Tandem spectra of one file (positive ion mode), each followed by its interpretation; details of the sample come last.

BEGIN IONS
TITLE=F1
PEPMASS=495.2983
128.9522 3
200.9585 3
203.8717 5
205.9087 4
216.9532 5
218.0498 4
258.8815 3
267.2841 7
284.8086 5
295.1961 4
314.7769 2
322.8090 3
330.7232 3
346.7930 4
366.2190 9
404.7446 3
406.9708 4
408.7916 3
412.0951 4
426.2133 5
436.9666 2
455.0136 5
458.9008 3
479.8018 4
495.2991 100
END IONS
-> Ion formula C29H45NaO3P+; adduct and structure open. This ion alone may not settle the call. Observed at 9.7 min.

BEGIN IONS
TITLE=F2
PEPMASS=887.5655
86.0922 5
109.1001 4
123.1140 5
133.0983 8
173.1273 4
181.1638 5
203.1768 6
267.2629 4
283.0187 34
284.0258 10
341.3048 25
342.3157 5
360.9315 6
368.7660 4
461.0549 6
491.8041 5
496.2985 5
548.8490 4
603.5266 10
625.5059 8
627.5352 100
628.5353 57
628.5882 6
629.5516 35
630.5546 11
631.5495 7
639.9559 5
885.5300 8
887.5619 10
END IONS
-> Likely the lipid PI 38:4 (C47H83O13P, [M+H]+). A better scan would help confirm this. Observed at 9.7 min.
Annotated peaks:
887.5619: precursor
631.5495: C37H75O7+
629.5516: C41H73O4+
627.5352: C41H71O4+
341.3048: C21H41O3+
283.0187: C8H12O9P+
109.1001: C8H13+

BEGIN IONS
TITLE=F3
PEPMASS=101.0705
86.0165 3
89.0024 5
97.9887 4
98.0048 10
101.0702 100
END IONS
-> Ion formula probably C4H9N2O+. Observed at 9.8 min.

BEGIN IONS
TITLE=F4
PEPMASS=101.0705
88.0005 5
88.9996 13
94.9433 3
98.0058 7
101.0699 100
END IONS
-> Ion formula probably C4H9N2O+. A better scan would help confirm this. Observed at 9.8 min.

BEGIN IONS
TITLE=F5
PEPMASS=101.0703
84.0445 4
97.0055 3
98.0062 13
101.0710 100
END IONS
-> Ion formula probably C4H9N2O+. A better scan would help confirm this. Observed at 9.8 min.

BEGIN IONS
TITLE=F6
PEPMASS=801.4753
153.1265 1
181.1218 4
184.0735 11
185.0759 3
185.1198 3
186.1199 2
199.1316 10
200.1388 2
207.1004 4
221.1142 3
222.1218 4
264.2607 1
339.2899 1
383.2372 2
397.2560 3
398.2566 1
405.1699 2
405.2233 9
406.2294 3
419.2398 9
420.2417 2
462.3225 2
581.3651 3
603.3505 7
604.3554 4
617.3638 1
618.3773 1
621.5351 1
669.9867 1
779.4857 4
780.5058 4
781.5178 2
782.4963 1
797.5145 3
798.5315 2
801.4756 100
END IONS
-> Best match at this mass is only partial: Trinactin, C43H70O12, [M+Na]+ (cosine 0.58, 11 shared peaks). Observed at 10.0 min.

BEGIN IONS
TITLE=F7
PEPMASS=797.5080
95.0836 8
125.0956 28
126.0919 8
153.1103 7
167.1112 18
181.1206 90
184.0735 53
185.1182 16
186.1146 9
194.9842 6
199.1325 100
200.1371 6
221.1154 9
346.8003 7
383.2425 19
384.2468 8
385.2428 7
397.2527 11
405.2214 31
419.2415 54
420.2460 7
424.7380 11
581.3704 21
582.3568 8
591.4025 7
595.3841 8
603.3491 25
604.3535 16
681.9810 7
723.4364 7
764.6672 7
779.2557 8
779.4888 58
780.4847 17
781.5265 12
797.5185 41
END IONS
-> Precursor loses NH3 to 780.4847. Observed at 10.0 min.

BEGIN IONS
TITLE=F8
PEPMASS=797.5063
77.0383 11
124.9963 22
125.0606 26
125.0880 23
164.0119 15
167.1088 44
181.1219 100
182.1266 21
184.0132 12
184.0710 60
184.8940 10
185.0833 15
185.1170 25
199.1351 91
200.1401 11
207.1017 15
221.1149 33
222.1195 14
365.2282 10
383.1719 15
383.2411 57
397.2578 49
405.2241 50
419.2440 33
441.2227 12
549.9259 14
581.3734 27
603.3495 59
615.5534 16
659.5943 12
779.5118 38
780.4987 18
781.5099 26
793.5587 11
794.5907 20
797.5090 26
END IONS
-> Unknown. Observed at 10.0 min.

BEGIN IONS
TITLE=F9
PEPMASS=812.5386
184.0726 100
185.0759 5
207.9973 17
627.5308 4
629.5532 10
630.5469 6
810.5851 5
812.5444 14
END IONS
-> Likely the lipid PS 38:4 (C44H78NO10P, [M+H]+). Observed at 10.0 min.
Annotated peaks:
812.5444: precursor
630.5469: C40H72NO4+
629.5532: C41H73O4+
627.5308: C41H71O4+
184.0726: C5H15NO4P+

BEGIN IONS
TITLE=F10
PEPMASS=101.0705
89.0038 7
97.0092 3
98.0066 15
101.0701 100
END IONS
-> Ion formula probably C4H9N2O+. A better scan would help confirm this. Observed at 10.0 min.

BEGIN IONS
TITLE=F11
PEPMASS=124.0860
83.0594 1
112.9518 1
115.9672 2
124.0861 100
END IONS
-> Ion formula C6H10N3+; adduct and structure open. A better scan would help confirm this. Observed at 10.2 min.

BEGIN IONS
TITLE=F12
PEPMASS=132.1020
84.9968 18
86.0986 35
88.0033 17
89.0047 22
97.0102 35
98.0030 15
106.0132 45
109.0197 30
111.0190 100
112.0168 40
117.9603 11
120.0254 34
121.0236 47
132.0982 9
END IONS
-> Ion formula C6H14NO2+; adduct and structure open. Much of the strong signal is not assigned to this ion. Observed at 10.2 min.

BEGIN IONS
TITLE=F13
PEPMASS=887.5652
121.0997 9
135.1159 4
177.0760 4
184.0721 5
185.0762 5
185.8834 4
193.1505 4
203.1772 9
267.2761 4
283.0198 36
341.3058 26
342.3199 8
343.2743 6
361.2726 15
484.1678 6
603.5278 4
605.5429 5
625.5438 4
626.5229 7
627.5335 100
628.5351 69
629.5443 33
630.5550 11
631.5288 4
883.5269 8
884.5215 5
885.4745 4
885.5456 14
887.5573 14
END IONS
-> Likely the lipid PI 38:4 (C47H83O13P, [M+H]+). A better scan would help confirm this. Observed at 10.2 min.
Annotated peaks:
887.5573: precursor
631.5288: C40H71O5+
627.5335: C41H71O4+
361.2726: C23H37O3+
341.3058: C21H41O3+
283.0198: C8H12O9P+
177.0760: C7H13O5+
135.1159: C10H15+
121.0997: C9H13+

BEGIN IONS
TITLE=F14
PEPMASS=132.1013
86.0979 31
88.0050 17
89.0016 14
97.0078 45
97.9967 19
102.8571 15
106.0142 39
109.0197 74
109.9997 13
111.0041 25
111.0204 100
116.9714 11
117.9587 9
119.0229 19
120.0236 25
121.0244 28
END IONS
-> Ion formula probably C6H14NO2+. Much of the strong signal is not assigned to this ion. Observed at 10.5 min.

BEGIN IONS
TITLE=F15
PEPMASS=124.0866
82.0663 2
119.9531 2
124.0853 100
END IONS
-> Ion formula probably C6H10N3+. A better scan would help confirm this. Observed at 10.5 min.

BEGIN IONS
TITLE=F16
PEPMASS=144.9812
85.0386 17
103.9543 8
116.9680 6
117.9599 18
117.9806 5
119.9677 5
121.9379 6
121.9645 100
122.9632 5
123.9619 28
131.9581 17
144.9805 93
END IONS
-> Likely inorganic or metal-containing ion. Observed at 10.5 min.

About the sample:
Instrument: maXis
Run type: blank
Study: CalTech murine model autism study
